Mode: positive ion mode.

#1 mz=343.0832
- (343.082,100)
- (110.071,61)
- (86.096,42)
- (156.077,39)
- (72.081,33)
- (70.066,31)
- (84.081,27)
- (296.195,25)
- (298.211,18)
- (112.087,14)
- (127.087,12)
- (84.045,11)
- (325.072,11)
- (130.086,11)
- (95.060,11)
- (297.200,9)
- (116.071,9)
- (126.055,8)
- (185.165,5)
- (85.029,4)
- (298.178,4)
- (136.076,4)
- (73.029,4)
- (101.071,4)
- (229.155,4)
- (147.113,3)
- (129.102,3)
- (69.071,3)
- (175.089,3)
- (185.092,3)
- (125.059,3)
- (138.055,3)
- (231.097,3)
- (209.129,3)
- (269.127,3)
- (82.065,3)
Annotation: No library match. No confident formula. Losses from the precursor: H2O to 325.072. Fragments with one fitting formula: 116.071 C5H10NO2+, 101.071 C4H9N2O+, 95.060 C5H7N2+, 86.096 C5H12N+, 85.029 C4H5O2+, 84.081 C5H10N+, 84.045 C4H6NO+, 73.029 C3H5O2+, 72.081 C4H10N+, 70.066 C4H8N+, 69.071 C5H9+. Commonly read as 86.096 (leucine or isoleucine immonium), 84.081 (lysine or pipecolate immonium), 84.045 (glutamate or glutamine fragment), though other structures fit. It comes off at 70 s.

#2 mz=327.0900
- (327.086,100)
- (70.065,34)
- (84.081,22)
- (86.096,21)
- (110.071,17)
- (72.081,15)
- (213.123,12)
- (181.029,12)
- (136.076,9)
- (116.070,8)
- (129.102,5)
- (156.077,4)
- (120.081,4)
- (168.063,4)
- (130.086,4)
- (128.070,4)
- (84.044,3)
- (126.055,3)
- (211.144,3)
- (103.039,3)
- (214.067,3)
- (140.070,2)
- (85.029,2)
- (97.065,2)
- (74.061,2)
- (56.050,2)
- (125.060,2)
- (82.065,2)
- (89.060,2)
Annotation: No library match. Tentative formulas, best first: C16H15N4O2S+ 0.41. Fragments with one fitting formula: 120.081 C8H10N+, 116.070 C5H10NO2+, 103.039 C4H7O3+, 89.060 C4H9O2+, 86.096 C5H12N+, 85.029 C4H5O2+, 84.081 C5H10N+, 84.044 C4H6NO+, 82.065 C5H8N+, 74.061 C3H8NO+, 72.081 C4H10N+, 70.065 C4H8N+, 56.050 C3H6N+. Commonly read as 86.096 (leucine or isoleucine immonium), 84.081 (lysine or pipecolate immonium), 70.065 (proline immonium), though other structures fit. It comes off at 71 s.

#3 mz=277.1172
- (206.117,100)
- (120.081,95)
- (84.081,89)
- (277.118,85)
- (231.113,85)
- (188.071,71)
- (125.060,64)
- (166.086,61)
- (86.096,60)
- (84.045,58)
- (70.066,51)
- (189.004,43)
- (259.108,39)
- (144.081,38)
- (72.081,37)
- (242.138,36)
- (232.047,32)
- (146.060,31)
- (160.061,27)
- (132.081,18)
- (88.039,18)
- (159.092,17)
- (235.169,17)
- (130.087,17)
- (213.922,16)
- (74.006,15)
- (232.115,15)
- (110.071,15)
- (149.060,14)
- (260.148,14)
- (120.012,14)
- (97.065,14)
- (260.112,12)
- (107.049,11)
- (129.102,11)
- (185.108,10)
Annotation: C14H17N2O4+; most likely C14H16N2O4 as [M+H]+. No structure assigned. It comes off at 71 s.
Annotated peaks: 70.066 C4H8N+; 72.081 C4H10N+; 84.045 C4H6NO+; 84.081 C5H10N+; 86.096 C5H12N+; 88.039 C3H6NO2+; 97.065 C6H9O+; 107.049 C7H7O+; 120.081 C8H10N+; 125.060 C7H9O2+; 129.102 C6H13N2O+; 130.087 C6H12NO2+; 132.081 C9H10N+; 144.081 C10H10N+; 146.060 C9H8NO+; 149.060 C9H9O2+; 159.092 C10H11N2+; 160.061 C6H10NO4+; 166.086 C9H12NO2+; 185.108 C12H13N2+ (C2H4O4 lost); 188.071 C11H10NO2+ (C3H7NO2 lost); 206.117 C12H16NO2+ (C2HNO2 lost); 231.113 C13H15N2O2+ (CH2O2 lost); 259.108 C14H15N2O3+ (H2O lost); 277.118 precursor

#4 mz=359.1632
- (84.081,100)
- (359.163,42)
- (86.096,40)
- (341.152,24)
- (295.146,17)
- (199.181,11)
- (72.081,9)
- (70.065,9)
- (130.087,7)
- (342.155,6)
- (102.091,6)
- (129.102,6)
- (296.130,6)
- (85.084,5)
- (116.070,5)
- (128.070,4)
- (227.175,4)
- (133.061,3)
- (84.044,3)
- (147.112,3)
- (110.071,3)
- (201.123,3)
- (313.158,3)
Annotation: C16H27N2O5S+; most likely C16H26N2O5S as [M+H]+. No structure assigned. It comes off at 75 s.
Annotated peaks: 70.065 C4H8N+; 72.081 C4H10N+; 84.081 C5H10N+; 86.096 C5H12N+; 102.091 C5H12NO+; 116.070 C5H10NO2+; 128.070 C6H10NO2+; 129.102 C6H13N2O+; 130.087 C6H12NO2+; 199.181 C11H23N2O+; 295.146 C15H23N2O2S+ (CH2O2 + H2O lost); 296.130 C15H22NO3S+ (CH5NO2 lost); 341.152 C16H25N2O4S+ (H2O lost); 359.163 precursor

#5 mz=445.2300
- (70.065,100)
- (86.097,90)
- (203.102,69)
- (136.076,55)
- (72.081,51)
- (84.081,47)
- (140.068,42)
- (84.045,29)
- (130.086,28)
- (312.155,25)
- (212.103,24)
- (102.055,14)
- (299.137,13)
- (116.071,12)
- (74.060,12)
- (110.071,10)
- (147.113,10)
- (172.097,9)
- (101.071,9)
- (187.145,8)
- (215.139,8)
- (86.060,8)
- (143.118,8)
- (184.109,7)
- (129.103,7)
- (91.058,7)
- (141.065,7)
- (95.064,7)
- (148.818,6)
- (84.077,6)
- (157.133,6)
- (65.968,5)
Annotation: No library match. No confident formula. Fragments with one fitting formula: 116.071 C5H10NO2+, 102.055 C4H8NO2+, 101.071 C4H9N2O+, 86.097 C5H12N+, 86.060 C4H8NO+, 84.081 C5H10N+, 84.045 C4H6NO+, 74.060 C3H8NO+, 72.081 C4H10N+, 70.065 C4H8N+. Commonly read as 86.097 (leucine or isoleucine immonium), 84.081 (lysine or pipecolate immonium), 84.045 (glutamate or glutamine fragment), though other structures fit. It comes off at 79 s.

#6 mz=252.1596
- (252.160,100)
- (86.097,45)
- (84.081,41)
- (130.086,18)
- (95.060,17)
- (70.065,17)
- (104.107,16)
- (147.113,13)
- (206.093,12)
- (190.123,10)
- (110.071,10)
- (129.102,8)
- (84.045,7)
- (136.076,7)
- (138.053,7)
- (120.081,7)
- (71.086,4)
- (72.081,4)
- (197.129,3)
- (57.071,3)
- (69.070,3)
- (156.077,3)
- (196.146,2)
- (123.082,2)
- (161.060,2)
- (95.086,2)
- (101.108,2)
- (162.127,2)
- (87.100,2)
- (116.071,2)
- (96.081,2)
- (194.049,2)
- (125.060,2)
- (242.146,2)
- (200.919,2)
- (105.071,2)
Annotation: Tentative composition C14H22NO3+. It comes off at 79 s.
Annotated peaks: 57.071 C4H9+; 69.070 C5H9+; 70.065 C4H8N+; 71.086 C5H11+; 72.081 C4H10N+; 84.045 C4H6NO+; 84.081 C5H10N+; 86.097 C5H12N+; 95.086 C7H11+; 96.081 C6H10N+; 104.107 C5H14NO+; 105.071 C8H9+; 116.071 C5H10NO2+; 120.081 C8H10N+; 125.060 C7H9O2+; 130.086 C6H12NO2+; 136.076 C8H10NO+; 162.127 C11H16N+ (C3H6O3 lost); 190.123 C12H16NO+ (C2H6O2 lost); 252.160 precursor

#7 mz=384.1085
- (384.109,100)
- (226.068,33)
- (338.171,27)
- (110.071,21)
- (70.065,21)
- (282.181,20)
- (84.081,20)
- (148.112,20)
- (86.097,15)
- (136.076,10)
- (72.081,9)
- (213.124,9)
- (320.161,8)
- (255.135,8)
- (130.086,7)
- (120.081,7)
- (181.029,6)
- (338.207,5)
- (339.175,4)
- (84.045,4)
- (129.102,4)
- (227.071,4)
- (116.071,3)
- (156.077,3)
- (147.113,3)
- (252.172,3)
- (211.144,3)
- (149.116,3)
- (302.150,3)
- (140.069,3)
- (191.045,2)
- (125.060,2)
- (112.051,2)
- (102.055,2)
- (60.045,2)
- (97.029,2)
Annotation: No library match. No confident formula. Losses from the precursor: C8H13NO5 to 181.029. Fragments with one fitting formula: 148.112 C10H14N+, 120.081 C8H10N+, 116.071 C5H10NO2+, 102.055 C4H8NO2+, 97.029 C5H5O2+, 86.097 C5H12N+, 84.081 C5H10N+, 84.045 C4H6NO+, 72.081 C4H10N+, 70.065 C4H8N+, 60.045 C2H6NO+. Commonly read as 120.081 (phenylalanine immonium), 86.097 (leucine or isoleucine immonium), 84.081 (lysine or pipecolate immonium), though other structures fit. It comes off at 80 s.

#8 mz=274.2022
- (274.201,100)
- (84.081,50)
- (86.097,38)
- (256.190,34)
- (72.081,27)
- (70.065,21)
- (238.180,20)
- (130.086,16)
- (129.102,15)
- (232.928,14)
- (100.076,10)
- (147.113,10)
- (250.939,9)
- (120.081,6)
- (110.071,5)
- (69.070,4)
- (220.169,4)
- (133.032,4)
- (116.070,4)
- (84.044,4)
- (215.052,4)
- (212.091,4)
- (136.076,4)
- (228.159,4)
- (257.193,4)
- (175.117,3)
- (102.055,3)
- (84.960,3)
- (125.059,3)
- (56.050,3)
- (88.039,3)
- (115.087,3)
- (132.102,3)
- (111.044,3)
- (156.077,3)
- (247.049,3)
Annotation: C14H28NO4+; most likely C14H27NO4 as [M+H]+. No structure assigned. It comes off at 81 s.
Candidates for C14H27NO4 [M+H]+, with the chance of each: CC1NC(CCCCCC(O)CC(=O)O)CCC1O (in silico), p=9%; 2-(nonylamino)pentanedioic acid, CCCCCCCCCNC(CCC(=O)O)C(=O)O, p=4%; none of these, p=87%
Annotated peaks: 56.050 C3H6N+; 69.070 C5H9+; 70.065 C4H8N+; 72.081 C4H10N+; 84.044 C4H6NO+; 84.081 C5H10N+; 86.097 C5H12N+; 88.039 C3H6NO2+; 100.076 C5H10NO+; 102.055 C4H8NO2+; 111.044 C6H7O2+; 116.070 C5H10NO2+; 120.081 C8H10N+; 125.059 C7H9O2+; 130.086 C6H12NO2+; 132.102 C6H14NO2+; 136.076 C8H10NO+; 220.169 C14H22NO+ (3 H2O lost); 228.159 C12H22NO3+ (C2H6O lost); 238.180 C14H24NO2+ (2 H2O lost); 256.190 C14H26NO3+ (H2O lost); 274.201 precursor

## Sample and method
Species: Mus musculus
Mass spectrometer: Q Exactive
Preparation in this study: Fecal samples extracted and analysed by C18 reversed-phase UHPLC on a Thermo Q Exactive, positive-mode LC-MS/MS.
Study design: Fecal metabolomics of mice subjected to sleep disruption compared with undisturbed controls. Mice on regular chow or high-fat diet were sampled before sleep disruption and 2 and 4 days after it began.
Sample: latitude and longitude as deposited: 42.06 N, 87.67 W; time: before sleep disruption; strain: C57BL/6N; medium: regular chow diet; treatment: control (no sleep disruption); material: feces; method: C18 RP UHPLC, Q Exactive, positive mode
Study: ONR MouseStudy
Accession: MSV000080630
